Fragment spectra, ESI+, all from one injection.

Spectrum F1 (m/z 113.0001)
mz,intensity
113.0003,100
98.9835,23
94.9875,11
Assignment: Ion CH6O4P+, likely [M+H]+ of CH5O4P; structure open. A better scan would help confirm this. Estimated probability 0.81. tR 1.2 min.
Chance of each structure for CH5O4P [M+H]+: Methyl dihydrogen phosphate, COP(=O)(O)O 0.41 | (Hydroxymethyl)phosphonic acid, O=P(O)(O)CO 0.15 | not listed 0.44

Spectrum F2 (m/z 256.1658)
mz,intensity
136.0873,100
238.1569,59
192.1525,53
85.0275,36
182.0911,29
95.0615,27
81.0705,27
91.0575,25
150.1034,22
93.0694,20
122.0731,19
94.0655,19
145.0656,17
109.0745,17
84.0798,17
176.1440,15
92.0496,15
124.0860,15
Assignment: By mass alone: 94.0655 C6H8N+, 93.0694 C7H9+, 92.0496 C6H6N+, 84.0798 C5H10N+, 81.0705 C6H9+. Possible markers: 84.0798 (lysine or pipecolate immonium). tR 2.4 min.

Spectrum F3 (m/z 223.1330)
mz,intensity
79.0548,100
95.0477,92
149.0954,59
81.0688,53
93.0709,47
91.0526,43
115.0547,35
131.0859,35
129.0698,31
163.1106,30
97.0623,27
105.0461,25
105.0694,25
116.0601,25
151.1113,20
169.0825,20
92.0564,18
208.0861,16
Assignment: The ion is C13H19O3+. tR 3.0 min.

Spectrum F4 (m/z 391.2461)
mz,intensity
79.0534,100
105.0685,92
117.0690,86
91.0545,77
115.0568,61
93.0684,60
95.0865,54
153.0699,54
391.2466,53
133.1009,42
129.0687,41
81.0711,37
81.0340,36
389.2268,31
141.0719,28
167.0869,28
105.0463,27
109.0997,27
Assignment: The ion is C23H35O5+. tR 3.4 min.

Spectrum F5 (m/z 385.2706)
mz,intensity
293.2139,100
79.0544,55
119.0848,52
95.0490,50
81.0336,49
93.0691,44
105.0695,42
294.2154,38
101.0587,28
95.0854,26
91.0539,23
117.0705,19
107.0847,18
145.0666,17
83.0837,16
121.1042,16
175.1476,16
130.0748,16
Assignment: By mass alone: 119.0848 C9H11+, 105.0695 C8H9+, 95.0854 C7H11+, 93.0691 C7H9+, 79.0544 C6H7+. tR 3.7 min.

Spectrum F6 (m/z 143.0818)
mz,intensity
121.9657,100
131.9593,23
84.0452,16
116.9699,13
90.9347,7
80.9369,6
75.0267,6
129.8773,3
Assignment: Tentative composition C6H11N2O2+. Much of the strong signal is not assigned to this ion. tR 6.0 min.

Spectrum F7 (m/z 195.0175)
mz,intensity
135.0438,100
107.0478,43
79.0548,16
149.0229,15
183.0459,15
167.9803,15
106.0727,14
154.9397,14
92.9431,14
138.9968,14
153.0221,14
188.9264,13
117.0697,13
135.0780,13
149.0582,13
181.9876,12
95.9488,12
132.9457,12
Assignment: Not annotated. tR 6.7 min.

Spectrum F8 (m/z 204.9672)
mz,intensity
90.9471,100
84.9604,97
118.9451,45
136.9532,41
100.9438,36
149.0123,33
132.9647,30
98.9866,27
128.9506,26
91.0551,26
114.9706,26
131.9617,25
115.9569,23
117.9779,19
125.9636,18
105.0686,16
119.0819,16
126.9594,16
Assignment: Reads as inorganic or metal-containing ion. Estimated probability 0.65. tR 7.0 min.

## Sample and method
Organism or sample type: Mus musculus
MS platform: maXis
Study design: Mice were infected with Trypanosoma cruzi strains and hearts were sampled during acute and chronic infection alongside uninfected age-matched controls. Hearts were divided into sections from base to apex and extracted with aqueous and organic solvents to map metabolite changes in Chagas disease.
Material: heart tissue
Health: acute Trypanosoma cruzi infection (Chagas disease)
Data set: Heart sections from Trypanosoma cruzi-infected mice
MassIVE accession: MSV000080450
